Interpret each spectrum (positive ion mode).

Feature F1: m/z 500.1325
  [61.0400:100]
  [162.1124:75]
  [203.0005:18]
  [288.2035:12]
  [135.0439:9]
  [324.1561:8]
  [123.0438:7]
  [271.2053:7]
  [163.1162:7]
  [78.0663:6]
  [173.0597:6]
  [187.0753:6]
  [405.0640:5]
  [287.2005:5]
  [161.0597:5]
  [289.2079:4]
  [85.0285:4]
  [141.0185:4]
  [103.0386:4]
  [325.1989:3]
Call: Fragments with one fitting formula: 162.1124 C7H16NO3+, 123.0438 C7H7O2+. tR 4.0 min.

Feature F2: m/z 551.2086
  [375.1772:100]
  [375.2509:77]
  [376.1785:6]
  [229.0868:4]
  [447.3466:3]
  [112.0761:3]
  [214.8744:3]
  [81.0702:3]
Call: Neutral losses: C6H8O6 to 375.1772. C25H36NaO12+; most likely C25H36O12 as [M+Na]+. No structure assigned. tR 4.1 min.

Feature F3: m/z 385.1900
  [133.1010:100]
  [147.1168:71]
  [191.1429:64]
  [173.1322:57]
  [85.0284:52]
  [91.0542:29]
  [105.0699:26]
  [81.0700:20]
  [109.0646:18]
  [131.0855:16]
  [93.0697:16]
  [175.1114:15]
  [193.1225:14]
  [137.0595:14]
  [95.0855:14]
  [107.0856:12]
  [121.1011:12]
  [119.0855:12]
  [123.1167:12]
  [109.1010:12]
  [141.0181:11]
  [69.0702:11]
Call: Fragments with one fitting formula: 173.1322 C13H17+, 147.1168 C11H15+, 133.1010 C10H13+. Candidate ion formulas, none certain: C25H25N2O2+ (100% of fragment height). tR 4.1 min.

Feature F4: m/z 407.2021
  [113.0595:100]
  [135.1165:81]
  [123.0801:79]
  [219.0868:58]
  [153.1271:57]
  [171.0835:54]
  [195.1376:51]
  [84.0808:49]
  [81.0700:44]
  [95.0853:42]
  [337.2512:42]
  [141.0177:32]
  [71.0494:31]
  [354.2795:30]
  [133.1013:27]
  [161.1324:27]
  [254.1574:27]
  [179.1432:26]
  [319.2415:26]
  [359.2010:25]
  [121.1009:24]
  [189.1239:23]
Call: C18H35N2O4S2+; most likely C18H34N2O4S2 as [M+H]+. No structure assigned. Likely class: Carboxylic acids and derivatives. This scan alone may not settle the call. tR 4.2 min.
Possible structures for C18H34N2O4S2 [M+H]+ (probability): CSCCC(CCCCC(=O)NCCCCC(NC(C)=O)C(=O)O)SC (in silico) (0.10); none of these (0.90)

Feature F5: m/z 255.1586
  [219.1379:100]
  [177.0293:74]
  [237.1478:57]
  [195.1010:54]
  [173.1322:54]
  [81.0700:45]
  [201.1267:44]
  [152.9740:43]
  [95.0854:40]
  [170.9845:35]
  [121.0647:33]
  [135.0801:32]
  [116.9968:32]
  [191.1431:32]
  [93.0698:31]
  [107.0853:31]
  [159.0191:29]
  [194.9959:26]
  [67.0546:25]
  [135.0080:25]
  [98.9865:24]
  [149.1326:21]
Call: Neutral losses: H2O to 237.1478, 2 H2O to 219.1379, 3 H2O to 201.1267, CH2O2 + H2O to 191.1431. Peaks explained: 237.1478 C14H21O3+, 219.1379 C14H19O2+, 195.1010 C11H15O3+. Probably FA 14:3;O2, C14H22O4, as [M+H]+. tR 4.2 min.

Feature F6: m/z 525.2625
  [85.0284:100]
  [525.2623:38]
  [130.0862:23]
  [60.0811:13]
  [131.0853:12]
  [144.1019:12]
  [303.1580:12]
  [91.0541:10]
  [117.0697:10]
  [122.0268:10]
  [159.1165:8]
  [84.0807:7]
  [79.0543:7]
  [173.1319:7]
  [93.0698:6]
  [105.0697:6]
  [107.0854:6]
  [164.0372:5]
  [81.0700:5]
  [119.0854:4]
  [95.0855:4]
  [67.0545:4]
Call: Fragments with one fitting formula: 130.0862 C6H12NO2+, 85.0284 C4H5O2+, 60.0811 C3H10N+. Candidate ion formulas, none certain: C26H41N2O7S+ (100% of fragment height). tR 4.2 min.

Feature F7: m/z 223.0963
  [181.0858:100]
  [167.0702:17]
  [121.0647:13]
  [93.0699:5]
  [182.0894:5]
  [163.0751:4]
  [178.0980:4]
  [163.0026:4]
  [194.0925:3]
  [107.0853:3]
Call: Neutral losses: C2H2O to 181.0858. Fragments: 181.0858 C10H13O3+, 167.0702 C9H11O3+. C12H15O4+; most likely C12H14O4 as [M+H]+. No structure assigned. tR 4.4 min.

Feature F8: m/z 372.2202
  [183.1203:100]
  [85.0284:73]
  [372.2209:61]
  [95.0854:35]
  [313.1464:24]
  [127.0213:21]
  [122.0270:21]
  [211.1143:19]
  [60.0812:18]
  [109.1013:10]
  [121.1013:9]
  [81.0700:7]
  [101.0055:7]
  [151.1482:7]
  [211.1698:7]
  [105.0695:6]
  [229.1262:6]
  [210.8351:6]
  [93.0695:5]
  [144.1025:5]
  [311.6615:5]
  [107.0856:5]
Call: Neutral losses: C3H9N to 313.1464. Fragments with one fitting formula: 95.0854 C7H11+, 85.0284 C4H5O2+, 60.0812 C3H10N+. Candidate ion formulas, none certain: C19H34NO4S+ (94% of fragment height). Top candidate: [M+H]+ of C19H33NO4S. tR 4.8 min.

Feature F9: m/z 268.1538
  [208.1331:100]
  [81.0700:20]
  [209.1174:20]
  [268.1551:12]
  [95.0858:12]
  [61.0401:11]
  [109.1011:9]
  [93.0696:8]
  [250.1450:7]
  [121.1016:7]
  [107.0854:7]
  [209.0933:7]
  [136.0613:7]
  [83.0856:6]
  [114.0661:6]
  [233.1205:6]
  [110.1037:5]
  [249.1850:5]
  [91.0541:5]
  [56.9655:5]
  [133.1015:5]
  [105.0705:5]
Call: Neutral losses: C2H4O2 to 208.1331. Assigned ions: 208.1331 C12H18NO2+, 81.0700 C6H9+. C14H22NO4+; most likely C14H21NO4 as [M+H]+. No structure assigned. tR 4.8 min.

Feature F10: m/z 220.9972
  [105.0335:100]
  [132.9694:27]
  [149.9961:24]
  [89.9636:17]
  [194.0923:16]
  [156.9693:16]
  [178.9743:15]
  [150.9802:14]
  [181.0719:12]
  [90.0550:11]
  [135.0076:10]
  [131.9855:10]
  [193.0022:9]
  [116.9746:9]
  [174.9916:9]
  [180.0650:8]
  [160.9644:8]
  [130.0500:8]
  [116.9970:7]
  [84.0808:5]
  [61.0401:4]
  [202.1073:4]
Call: Reads as iron adduct ion (FeC3H9N4O4+). This scan alone may not settle the call. tR 5.2 min.

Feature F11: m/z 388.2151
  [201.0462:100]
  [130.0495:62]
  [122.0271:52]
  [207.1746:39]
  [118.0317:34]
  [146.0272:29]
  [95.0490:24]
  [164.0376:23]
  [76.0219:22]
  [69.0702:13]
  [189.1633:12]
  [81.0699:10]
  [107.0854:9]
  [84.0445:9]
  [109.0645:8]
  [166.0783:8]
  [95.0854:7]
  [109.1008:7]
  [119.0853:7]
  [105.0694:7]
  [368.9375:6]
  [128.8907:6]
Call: Peaks explained: 207.1746 C14H23O+, 146.0272 C5H8NO2S+, 130.0495 C5H8NO3+, 122.0271 C3H8NO2S+, 118.0317 C4H8NOS+, 95.0490 C6H7O+. C19H34NO5S+; most likely C19H33NO5S as [M+H]+. No structure assigned. Likely class: Carboxylic acids and derivatives. tR 5.8 min.
Possible structures for C19H33NO5S [M+H]+ (probability): CCCCCCCCCC=CC(CC(=O)O)SCC(NC(C)=O)C(=O)O (in silico) (0.09); CCCCCCCCCC1CC(SCC(NC(C)=O)C(=O)O)CC(=O)O1 (in silico) (0.03); none of these (0.88)

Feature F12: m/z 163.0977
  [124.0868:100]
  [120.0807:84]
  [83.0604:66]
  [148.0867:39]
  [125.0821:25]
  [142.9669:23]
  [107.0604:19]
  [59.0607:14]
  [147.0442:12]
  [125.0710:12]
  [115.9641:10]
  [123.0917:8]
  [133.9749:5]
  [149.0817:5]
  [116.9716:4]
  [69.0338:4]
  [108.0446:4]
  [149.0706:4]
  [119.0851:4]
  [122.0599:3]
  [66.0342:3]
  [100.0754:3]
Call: Best ion formula, uncertain: C8H11N4+. tR 7.9 min.

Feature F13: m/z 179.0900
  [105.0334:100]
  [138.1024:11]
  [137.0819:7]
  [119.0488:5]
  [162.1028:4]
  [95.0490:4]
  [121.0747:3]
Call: Fragments with one fitting formula: 137.0819 C6H9N4+. tR 9.7 min.

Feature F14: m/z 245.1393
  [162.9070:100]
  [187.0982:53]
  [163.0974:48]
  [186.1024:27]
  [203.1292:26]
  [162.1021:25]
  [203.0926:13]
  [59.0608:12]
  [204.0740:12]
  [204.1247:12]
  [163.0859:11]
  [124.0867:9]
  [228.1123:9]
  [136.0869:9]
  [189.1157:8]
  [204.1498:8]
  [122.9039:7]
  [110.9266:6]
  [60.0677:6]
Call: Neutral losses: C2H2O to 203.1292, C3H6 to 203.0926. Fragments with one fitting formula: 162.1021 C9H12N3+, 124.0867 C6H10N3+, 59.0608 C2H7N2+. tR 11.8 min.

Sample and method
Organism or sample type: Homo sapiens
MS platform: Q Exactive
Preparation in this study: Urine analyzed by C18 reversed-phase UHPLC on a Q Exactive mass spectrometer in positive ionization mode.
Run details: clinical group: healthy; material: urine; method: C18 RP-UHPLC positive mode, Q Exactive
Study: SEED Grants - - Urine
